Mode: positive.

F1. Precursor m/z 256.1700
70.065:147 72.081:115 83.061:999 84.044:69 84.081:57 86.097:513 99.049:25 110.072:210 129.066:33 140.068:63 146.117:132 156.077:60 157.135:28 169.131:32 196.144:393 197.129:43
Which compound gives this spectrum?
Small ions: 86.097 C5H12N+, 84.081 C5H10N+, 84.044 C4H6NO+, 72.081 C4H10N+, 70.065 C4H8N+. Eluted at 1.5 min.

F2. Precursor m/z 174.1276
60.045:109 60.056:126 69.070:25[C5H9+] 70.065:470[C4H8N+] 72.081:151[C4H10N+] 86.097:179[C5H12N+] 87.055:145 88.021:31 116.071:133 118.065:75[C8H8N+] 128.107:201 129.111:25 130.098:50 132.081:196[C9H10N+] 145.088:54[C10H11N+•] 146.060:77 159.105:56[C11H13N+•] 174.128:999[precursor]
Identity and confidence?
Likely formula C12H15N ([M+H]+, ion C12H16N+). Eluted at 1.6 min.
Structure candidates for C12H15N [M+H]+, most likely first: 2,2,4-Trimethyl-1,2-dihydroquinoline, CC1=CC(C)(C)Nc2ccccc21 (17%); other (83%)

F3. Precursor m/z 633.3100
70.065:146[C4H8N+] 72.081:443[C4H10N+] 84.044:89[C4H6NO+] 84.081:90[C5H10N+] 86.097:999[C5H12N+] 129.066:85[C5H9N2O2+] 129.102:125 173.130:69 187.072:72 187.107:87 189.087:113[C7H13N2O4+] 196.140:71[C5H18N5O3+] 201.124:70[C9H17N2O3+] 217.083:618 217.101:78[C17H13+] 316.152:305[C13H22N3O6+] 395.707:77 538.066:79
What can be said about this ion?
Ion formula probably C26H45N6O12+. Eluted at 1.6 min.

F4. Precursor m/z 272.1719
60.056:50 70.065:999[C4H8N+] 72.081:152[C4H10N+] 84.081:142[C5H10N+] 86.097:369[C5H12N+] 110.071:46[C5H8N3+] 112.087:125[C5H10N3+] 115.086:41[C5H11N2O+] 116.071:147[C5H10NO2+] 129.102:58 140.082:128[C6H10N3O+] 143.119:60[C7H15N2O+] 157.109:51[C6H13N4O+] 158.093:151[C6H12N3O2+] 175.119:784[C6H15N4O2+] 254.163:56 255.144:57[C11H19N4O3+] 272.172:959[precursor]
Annotation?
Likely formula C11H21N5O3 ([M+H]+, ion C11H22N5O3+). Class: Carboxylic acids and derivatives. This scan alone may not settle the call. Eluted at 1.5 min.
Structure candidates for C11H21N5O3 [M+H]+, most likely first: NC(N)=NCCCC(N)C(=O)OC(=O)C1CCCN1 (14%); NC(N)=NCCCC(N)C(=O)N1CCCC1C(=O)O (6%); Prolylarginine, N=C(N)NCCCC(NC(=O)C1CCCN1)C(=O)O (3%); other (77%)

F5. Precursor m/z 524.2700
69.049:63 70.065:362[C4H8N+] 72.081:111[C4H10N+] 84.045:72[C4H6NO+] 84.081:88[C5H10N+] 86.097:438[C5H12N+] 110.071:91[C5H8N3+] 120.081:214 129.102:125 136.076:214[C8H10NO+] 183.849:62 236.138:245[C10H19N3NaO2+] 282.144:400 322.368:72 349.222:351 395.225:281[C17H32N4NaO5+] 453.286:75 524.267:999[precursor]
Which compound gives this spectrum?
Likely formula C22H39N5O8 ([M+Na]+, ion C22H39N5NaO8+). Eluted at 1.5 min.

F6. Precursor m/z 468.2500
70.066:999[C4H8N+] 72.081:606[C4H10N+] 74.060:80[C3H8NO+] 84.045:287[C4H6NO+] 84.081:416[C5H10N+] 86.097:793[C5H12N+] 101.071:75[C4H9N2O+] 102.055:190[C4H8NO2+] 110.071:604[C5H8N3+] 120.081:409 129.102:421 136.076:507[C8H10NO+] 143.118:86[C7H15N2O+] 156.077:165[C6H10N3O2+] 187.108:160[C8H15N2O3+] 256.091:179 284.160:96[C13H22N3O4+] 355.159:86
What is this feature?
Ion formula probably C26H34N3O5+. This spectrum alone may not be enough to confirm it. Eluted at 1.9 min.

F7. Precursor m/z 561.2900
70.065:580[C4H8N+] 72.081:407[C4H10N+] 84.045:183[C4H6NO+] 84.081:160[C5H10N+] 86.097:999[C5H12N+] 101.071:150[C4H9N2O+] 102.055:97[C4H8NO2+] 129.102:178 143.118:85[C7H15N2O+] 147.077:65[C5H11N2O3+] 148.061:67[C5H10NO4+] 171.113:251[C8H15N2O2+] 173.129:86[C8H17N2O2+] 187.107:68 201.088:60 201.124:93[C9H17N2O3+] 215.140:84[C10H19N2O3+] 243.133:67[C11H19N2O4+]
Best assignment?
Ion formula probably C23H41N6O10+. This ion alone may not settle the call. Eluted at 1.9 min.

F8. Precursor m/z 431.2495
70.065:199[C4H8N+] 72.081:390[C4H10N+] 84.081:94[C5H10N+] 86.097:999[C5H12N+] 87.100:57 129.102:129 143.118:97[C7H15N2O+] 147.076:68[C5H11N2O3+] 148.061:55[C5H10NO4+] 157.134:94[C8H17N2O+] 171.113:75[C8H15N2O2+] 185.128:92[C9H17N2O2+] 185.165:109[C10H21N2O+] 199.181:105[C11H23N2O+] 213.160:68[C11H21N2O2+] 229.118:78[C10H17N2O4+] 229.155:55[C11H21N2O3+] 261.143:70
What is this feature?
[M+H]+ of C19H34N4O7; a weak lead is CCC(C)C(N)C(=O)NC(C)C(=O)NC(C(=O)NC(CCC(=O)O)C(=O)O)C(C)C or something close to it. Eluted at 1.5 min.

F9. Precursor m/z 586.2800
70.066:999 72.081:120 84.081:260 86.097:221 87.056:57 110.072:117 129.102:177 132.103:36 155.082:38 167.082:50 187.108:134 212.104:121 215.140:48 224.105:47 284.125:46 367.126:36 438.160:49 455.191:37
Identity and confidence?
Small ions: 87.056 C3H7N2O+, 86.097 C5H12N+, 84.081 C5H10N+, 72.081 C4H10N+, 70.066 C4H8N+. Eluted at 1.9 min.

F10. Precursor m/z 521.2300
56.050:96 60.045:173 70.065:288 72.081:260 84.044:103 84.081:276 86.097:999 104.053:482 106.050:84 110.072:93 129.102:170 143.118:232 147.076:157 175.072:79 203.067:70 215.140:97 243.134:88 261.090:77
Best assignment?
Small ions: 147.076 C5H11N2O3+, 143.118 C7H15N2O+, 110.072 C5H8N3+, 106.050 C3H8NO3+, 86.097 C5H12N+, 84.081 C5H10N+, 84.044 C4H6NO+, 72.081 C4H10N+, 70.065 C4H8N+, 60.045 C2H6NO+, 56.050 C3H6N+. Eluted at 1.7 min.

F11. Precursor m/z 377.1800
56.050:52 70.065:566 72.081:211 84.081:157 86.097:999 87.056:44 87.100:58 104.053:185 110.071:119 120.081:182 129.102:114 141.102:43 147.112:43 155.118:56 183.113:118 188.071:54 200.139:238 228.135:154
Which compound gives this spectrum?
Small ions: 155.118 C8H15N2O+, 110.071 C5H8N3+, 86.097 C5H12N+, 84.081 C5H10N+, 72.081 C4H10N+, 70.065 C4H8N+, 56.050 C3H6N+. Eluted at 1.5 min.

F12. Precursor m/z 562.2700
70.066:499[C4H8N+] 72.081:500[C4H10N+] 84.045:219[C4H6NO+] 84.081:103[C5H10N+] 86.097:999[C5H12N+] 101.071:88[C4H9N2O+] 102.055:123[C4H8NO2+] 129.102:131 147.076:72[C5H11N2O3+] 173.092:128[C7H13N2O3+] 187.108:112[C8H15N2O3+] 201.124:245[C9H17N2O3+] 203.103:106[C8H15N2O4+] 230.114:107[C9H16N3O4+] 231.098:129[C9H15N2O5+] 243.135:73[C11H19N2O4+] 245.078:76 536.689:67
Which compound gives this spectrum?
Likely formula C23H39N5O11 ([M+H]+, ion C23H40N5O11+). Eluted at 1.8 min.

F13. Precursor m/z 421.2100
70.065:396[C4H8N+] 72.081:254[C4H10N+] 74.060:158[C3H8NO+] 84.045:117[C4H6NO+] 84.081:176[C5H10N+] 86.097:999[C5H12N+] 104.053:199[C4H10NS+] 110.071:166[C5H8N3+] 113.071:175[C5H9N2O+] 120.081:165 129.102:164 142.123:131[C8H16NO+] 150.059:179[C5H12NO2S+] 159.092:210[C10H11N2+] 187.143:188[C9H19N2O2+] 203.103:161[C8H15N2O4+] 207.081:138 215.140:174[C10H19N2O3+]
Which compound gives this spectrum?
Likely formula C17H32N4O6S ([M+H]+, ion C17H33N4O6S+). Eluted at 1.4 min.

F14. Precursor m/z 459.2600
70.065:743[C4H8N+] 72.081:858[C4H10N+] 84.045:58[C4H6NO+] 84.081:161[C5H10N+] 86.097:999[C5H12N+] 102.055:117[C4H8NO2+] 129.102:374 143.118:223[C7H15N2O+] 147.077:66[C5H11N2O3+] 171.113:148[C8H15N2O2+] 183.113:69[C9H15N2O2+] 185.165:118[C10H21N2O+] 187.145:67[C9H19N2O2+] 213.159:111[C11H21N2O2+] 215.139:136[C10H19N2O3+] 229.095:71 229.156:195[C11H21N2O3+] 356.231:155[C18H32N2O5+•]
What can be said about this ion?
Ion formula probably C24H35N4O5+. This spectrum alone may not be enough to confirm it. Eluted at 1.7 min.
Structure candidates for C24H34N4O5 [M+H]+, most likely first: CC(C)C(N)C(=O)N1CCCC1C(=O)N1CCCC1C(=O)NC(Cc1ccccc1)C(=O)O (in silico) (16%); other (84%)

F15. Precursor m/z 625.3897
70.065:292[C4H8N+] 84.081:48[C5H10N+] 86.097:123[C5H12N+] 110.071:239[C5H8N3+] 120.080:62 136.062:57[C5H6N5+] 136.074:51 211.105:198 223.156:65[C11H19N4O+] 225.122:53 251.152:56 324.189:999 400.087:52
Which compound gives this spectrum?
Likely formula C14H27N3O4 ([2M+Na]+, ion C28H54N6NaO8+). This ion alone may not settle the call. Eluted at 1.9 min.

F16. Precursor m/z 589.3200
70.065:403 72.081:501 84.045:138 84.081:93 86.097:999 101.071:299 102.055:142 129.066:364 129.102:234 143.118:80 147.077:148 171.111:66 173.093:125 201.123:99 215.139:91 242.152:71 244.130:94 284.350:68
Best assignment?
Small ions: 173.093 C7H13N2O3+, 147.077 C5H11N2O3+, 143.118 C7H15N2O+, 129.066 C5H9N2O2+, 102.055 C4H8NO2+, 101.071 C4H9N2O+, 86.097 C5H12N+, 84.081 C5H10N+, 84.045 C4H6NO+, 72.081 C4H10N+, 70.065 C4H8N+. Eluted at 1.6 min.

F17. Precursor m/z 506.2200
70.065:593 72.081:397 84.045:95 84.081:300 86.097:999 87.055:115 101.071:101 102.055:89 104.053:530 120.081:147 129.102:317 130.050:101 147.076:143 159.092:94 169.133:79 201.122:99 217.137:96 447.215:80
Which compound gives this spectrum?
Small ions: 159.092 C10H11N2+, 147.076 C5H11N2O3+, 130.050 C5H8NO3+, 102.055 C4H8NO2+, 101.071 C4H9N2O+, 87.055 C3H7N2O+, 86.097 C5H12N+, 84.081 C5H10N+, 84.045 C4H6NO+, 72.081 C4H10N+, 70.065 C4H8N+. Eluted at 1.5 min.

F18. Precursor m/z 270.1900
70.065:999[C4H8N+] 72.081:677[C4H10N+] 84.081:243[C5H10N+] 86.097:847[C5H12N+] 110.071:422[C5H8N3+] 112.087:326[C5H10N3+] 115.087:59[C5H11N2O+] 129.102:191 140.082:59[C6H10N3O+] 143.118:154[C7H15N2O+] 156.077:256[C6H10N3O2+] 157.108:603[C6H13N4O+] 168.100:154[C7H12N4O+•] 183.150:433[C10H19N2O+] 211.145:205[C11H19N2O2+] 225.171:222[C11H21N4O+] 242.198:727[C11H24N5O+] 253.166:95[C12H21N4O2+]
Which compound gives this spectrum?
Ion formula probably C12H24N5O2+. Eluted at 1.9 min.

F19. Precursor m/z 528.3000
70.066:999[C4H8N+] 72.081:130[C4H10N+] 84.044:35 84.081:125[C5H10N+] 86.097:304[C5H12N+] 110.071:67[C5H8N3+] 129.102:61 133.061:42[C4H9N2O3+] 183.149:470[C10H19N2O+] 187.107:46[C8H15N2O3+] 203.103:47[C8H15N2O4+] 211.145:214[C11H19N2O2+] 212.104:58[C9H14N3O3+] 229.155:39 245.114:68[C10H17N2O5+] 261.146:58 343.171:59 358.198:264[C16H28N3O6+]
Annotation?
Ion formula probably C24H42N5O8+. Eluted at 1.6 min.

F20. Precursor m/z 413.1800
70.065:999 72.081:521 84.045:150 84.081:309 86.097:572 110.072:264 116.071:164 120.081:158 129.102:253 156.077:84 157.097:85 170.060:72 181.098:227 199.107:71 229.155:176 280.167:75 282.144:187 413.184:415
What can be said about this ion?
Small ions: 157.097 C7H13N2O2+, 156.077 C6H10N3O2+, 116.071 C5H10NO2+, 110.072 C5H8N3+, 86.097 C5H12N+, 84.081 C5H10N+, 84.045 C4H6NO+, 72.081 C4H10N+, 70.065 C4H8N+. Eluted at 1.8 min.

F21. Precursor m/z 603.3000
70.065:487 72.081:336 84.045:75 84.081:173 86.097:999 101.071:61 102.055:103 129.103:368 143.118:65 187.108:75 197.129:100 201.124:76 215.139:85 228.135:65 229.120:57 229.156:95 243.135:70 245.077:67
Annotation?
Small ions: 143.118 C7H15N2O+, 102.055 C4H8NO2+, 101.071 C4H9N2O+, 86.097 C5H12N+, 84.081 C5H10N+, 84.045 C4H6NO+, 72.081 C4H10N+, 70.065 C4H8N+. Eluted at 1.8 min.

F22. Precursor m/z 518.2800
70.065:430[C4H8N+] 72.081:491[C4H10N+] 84.045:141[C4H6NO+] 84.081:122[C5H10N+] 86.097:999[C5H12N+] 101.071:68[C4H9N2O+] 102.055:61[C4H8NO2+] 110.071:132[C5H8N3+] 129.102:133 133.061:77[C4H9N2O3+] 143.118:175[C7H15N2O+] 171.113:54[C8H15N2O2+] 187.108:77[C8H15N2O3+] 187.145:54[C9H19N2O2+] 212.104:47[C9H14N3O3+] 215.103:54[C9H15N2O4+] 215.140:169[C10H19N2O3+] 234.109:54[C8H16N3O5+]
Best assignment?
Likely formula C22H39N5O9 ([M+H]+, ion C22H40N5O9+). This scan alone may not settle the call. Eluted at 1.6 min.

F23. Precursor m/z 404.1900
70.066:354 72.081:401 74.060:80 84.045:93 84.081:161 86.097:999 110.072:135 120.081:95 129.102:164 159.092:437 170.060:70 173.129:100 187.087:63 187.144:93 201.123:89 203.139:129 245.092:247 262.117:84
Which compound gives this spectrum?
Small ions: 173.129 C8H17N2O2+, 159.092 C10H11N2+, 110.072 C5H8N3+, 86.097 C5H12N+, 84.081 C5H10N+, 84.045 C4H6NO+, 74.060 C3H8NO+, 72.081 C4H10N+, 70.066 C4H8N+. Eluted at 1.9 min.

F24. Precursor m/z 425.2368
70.065:416[C4H8N+] 72.081:214[C4H10N+] 84.045:94[C4H6NO+] 84.081:210[C5H10N+] 86.097:440[C5H12N+] 102.055:48[C4H8NO2+] 110.071:285[C5H8N3+] 120.081:330 129.102:176 136.076:76[C8H10NO+] 156.077:159[C6H10N3O2+] 197.090:46[C7H14N2NaO3+] 212.064:45[C6H11N3NaO4+] 213.099:51[C8H13N4O3+] 241.117:86[C9H18N2NaO4+] 323.148:88 354.200:206[C15H29N3NaO5+] 425.238:999[precursor]
Annotation?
Ion formula probably C18H34N4NaO6+. This ion alone may not settle the call. Eluted at 1.9 min.

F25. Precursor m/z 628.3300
52.948:48 58.049:55 70.066:999[C4H8N+] 72.081:520[C4H10N+] 84.044:71[C4H6NO+] 84.081:366[C5H10N+] 86.097:325[C5H12N+] 101.071:65[C4H9N2O+] 110.071:259[C5H8N3+] 115.086:63[C5H11N2O+] 129.102:544 183.149:274[C10H19N2O+] 211.145:154[C11H19N2O2+] 287.290:69 312.119:68 343.200:285 358.151:68[C16H24NO8+] 575.900:67
Identity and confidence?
Likely formula C27H45N7O10 ([M+H]+, ion C27H46N7O10+). Eluted at 1.9 min.

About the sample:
Organism or sample type: Mus musculus
Instrument: Q Exactive
Method: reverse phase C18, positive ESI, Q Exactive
Extract: methanol-water (1:1)
Data set: ABX 3D Mouse Plates 1-16
Keywords: 3DMouse
MassIVE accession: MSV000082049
